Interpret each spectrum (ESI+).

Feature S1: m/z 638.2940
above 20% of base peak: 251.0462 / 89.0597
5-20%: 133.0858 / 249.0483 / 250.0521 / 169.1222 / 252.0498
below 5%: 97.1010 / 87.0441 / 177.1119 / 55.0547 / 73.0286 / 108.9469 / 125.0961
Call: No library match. No formula scored well. Fragments with one fitting formula: 169.1222 C10H17O2+, 89.0597 C4H9O2+. Commonly read as 89.0597 (polyethylene glycol unit), though other structures fit. Retention 5.2 min.

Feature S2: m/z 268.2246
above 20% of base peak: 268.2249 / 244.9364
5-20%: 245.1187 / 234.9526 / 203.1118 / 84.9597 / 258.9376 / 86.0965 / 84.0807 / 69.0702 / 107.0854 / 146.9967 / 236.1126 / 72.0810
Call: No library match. No formula scored well. Fragments with one fitting formula: 86.0965 C5H12N+, 72.0810 C4H10N+. Commonly read as 86.0965 (leucine or isoleucine immonium), though other structures fit. Retention 4.6 min.

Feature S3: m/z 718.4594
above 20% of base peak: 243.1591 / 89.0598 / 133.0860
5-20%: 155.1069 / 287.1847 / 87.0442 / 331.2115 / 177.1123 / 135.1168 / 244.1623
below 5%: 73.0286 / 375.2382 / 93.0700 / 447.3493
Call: Ion C33H68NO15+, likely [M+NH4]+ of C33H64O15; structure open. Retention 4.7 min.
Annotated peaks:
- 331.2115 C17H31O6+
- 287.1847 C15H27O5+
- 243.1591 C13H23O4+
- 177.1123 C8H17O4+
- 155.1069 C9H15O2+
- 135.1168 C10H15+
- 89.0598 C4H9O2+
- 87.0442 C4H7O2+
- 73.0286 C3H5O2+

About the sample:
Source: Homo sapiens
Instrument: Q Exactive
Study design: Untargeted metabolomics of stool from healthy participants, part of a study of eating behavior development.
Method: C18 RP-UHPLC, Q Exactive, positive mode
Clinical group: healthy
Material: stool
Extract: ethanol-water (9:1)
Project: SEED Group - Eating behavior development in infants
